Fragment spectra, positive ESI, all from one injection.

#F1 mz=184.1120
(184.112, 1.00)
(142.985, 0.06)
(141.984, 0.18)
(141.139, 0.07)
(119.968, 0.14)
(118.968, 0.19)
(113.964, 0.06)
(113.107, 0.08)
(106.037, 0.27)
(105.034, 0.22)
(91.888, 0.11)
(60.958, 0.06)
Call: Best ion formula, uncertain: C13H14N+. May be an in-source fragment. Much of the strong signal is not assigned to this ion. Retention time: 10.0 min.

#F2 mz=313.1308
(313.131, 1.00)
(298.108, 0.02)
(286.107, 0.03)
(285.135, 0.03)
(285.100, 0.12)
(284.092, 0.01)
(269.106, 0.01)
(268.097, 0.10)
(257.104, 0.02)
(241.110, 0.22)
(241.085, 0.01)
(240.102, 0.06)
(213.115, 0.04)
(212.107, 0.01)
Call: Neutral losses: CO to 285.135, C2H4 to 285.100. Retention time: 10.1 min.

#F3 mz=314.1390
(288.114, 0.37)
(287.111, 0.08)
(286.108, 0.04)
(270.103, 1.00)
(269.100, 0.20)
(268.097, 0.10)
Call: Ion formula C18H20NO4+; adduct and structure open. Much of the strong signal is not assigned to this ion. Retention time: 10.1 min.

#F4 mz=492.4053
(298.861, 0.04)
(85.101, 0.10) [C6H13+]
(74.097, 1.00) [C4H12N+]
(71.086, 0.13) [C5H11+]
(57.071, 0.05) [C4H9+]
Call: Best ion formula, uncertain: C30H54NO4+. Confidence 0.84. Retention time: 11.9 min.

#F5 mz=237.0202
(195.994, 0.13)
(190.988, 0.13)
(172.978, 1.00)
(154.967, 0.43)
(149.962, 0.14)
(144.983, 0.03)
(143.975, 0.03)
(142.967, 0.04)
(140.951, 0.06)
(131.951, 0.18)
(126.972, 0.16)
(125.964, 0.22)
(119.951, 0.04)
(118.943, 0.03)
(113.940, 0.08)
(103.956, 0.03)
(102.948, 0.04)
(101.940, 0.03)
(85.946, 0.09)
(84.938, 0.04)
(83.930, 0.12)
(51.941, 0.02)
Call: Likely inorganic or metal-containing ion. Confidence 0.80. Retention time: 14.1 min.

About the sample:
Instrument: Q Exactive
This injection: run type: pooled QC; method: reverse phase C18, positive ESI, Q Exactive
Title: Burger ingredients common human diet
